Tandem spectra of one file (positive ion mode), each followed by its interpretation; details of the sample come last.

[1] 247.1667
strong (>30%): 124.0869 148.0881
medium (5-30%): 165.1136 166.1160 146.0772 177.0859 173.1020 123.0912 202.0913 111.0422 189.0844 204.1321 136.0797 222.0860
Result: The ion is C12H19N6+. This scan alone may not settle the call. Eluted at 12.2 min.
Peak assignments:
  165.1136 = C8H13N4+ loss of C4H6N2
  124.0869 = C6H10N3+
  123.0912 = C7H11N2+

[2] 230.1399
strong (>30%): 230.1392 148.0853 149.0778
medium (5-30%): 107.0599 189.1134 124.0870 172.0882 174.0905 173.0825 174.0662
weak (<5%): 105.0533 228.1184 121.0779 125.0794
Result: The ion is C12H16N5+. This scan alone may not settle the call. Eluted at 12.3 min.

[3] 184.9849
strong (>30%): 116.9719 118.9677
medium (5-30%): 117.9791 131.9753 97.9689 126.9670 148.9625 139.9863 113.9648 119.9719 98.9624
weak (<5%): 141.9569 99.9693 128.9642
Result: Reads as inorganic or metal-containing ion. Eluted at 12.4 min.

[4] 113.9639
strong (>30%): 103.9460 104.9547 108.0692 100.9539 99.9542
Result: Reads as inorganic or metal-containing ion. This scan alone may not settle the call. Eluted at 12.4 min.

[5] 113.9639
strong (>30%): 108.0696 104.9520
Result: Reads as inorganic or metal-containing ion. This scan alone may not settle the call. Eluted at 12.5 min.

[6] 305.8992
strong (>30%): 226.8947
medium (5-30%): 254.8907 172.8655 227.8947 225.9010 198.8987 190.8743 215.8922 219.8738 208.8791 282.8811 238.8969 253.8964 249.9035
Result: Reads as inorganic or metal-containing ion. Eluted at 12.5 min.

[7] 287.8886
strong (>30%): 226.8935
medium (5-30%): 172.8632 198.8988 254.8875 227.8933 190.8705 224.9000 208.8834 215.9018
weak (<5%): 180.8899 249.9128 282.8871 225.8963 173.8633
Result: Reads as inorganic or metal-containing ion. Eluted at 12.5 min.

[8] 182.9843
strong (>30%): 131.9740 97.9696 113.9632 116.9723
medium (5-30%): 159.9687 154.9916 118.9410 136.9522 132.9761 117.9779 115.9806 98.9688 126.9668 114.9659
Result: Reads as inorganic or metal-containing ion. Eluted at 12.5 min.

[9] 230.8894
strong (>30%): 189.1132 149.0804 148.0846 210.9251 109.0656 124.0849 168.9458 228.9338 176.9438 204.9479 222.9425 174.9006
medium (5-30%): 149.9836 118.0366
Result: Tentative composition C4HBrNaO5+. Eluted at 12.7 min.

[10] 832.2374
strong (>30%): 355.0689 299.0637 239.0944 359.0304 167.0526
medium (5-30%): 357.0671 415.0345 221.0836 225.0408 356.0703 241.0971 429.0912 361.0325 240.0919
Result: Reads as siloxane background ion. Eluted at 13.4 min.

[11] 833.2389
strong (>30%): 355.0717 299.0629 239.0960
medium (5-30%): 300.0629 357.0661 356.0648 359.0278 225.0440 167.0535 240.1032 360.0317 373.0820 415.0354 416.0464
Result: Reads as siloxane background ion. This scan alone may not settle the call. Eluted at 14.0 min.

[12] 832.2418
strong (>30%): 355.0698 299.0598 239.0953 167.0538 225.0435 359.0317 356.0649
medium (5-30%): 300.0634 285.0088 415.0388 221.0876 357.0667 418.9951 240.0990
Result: Reads as siloxane background ion. Eluted at 14.0 min.

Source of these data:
MS platform: maXis
Sample: run type: standard; material: standard mix: sulfamethazine, sulfamethizole, sulfachloropyridazine, sulfadimethoxine, amitriptyline, coumarin; extract: methanol (100%); method: C18 reversed phase LC, maXis Q-TOF, ESI positive
Study: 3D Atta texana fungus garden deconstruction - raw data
Tags: Atta texana, Fungus-growing Atta texana
Accession: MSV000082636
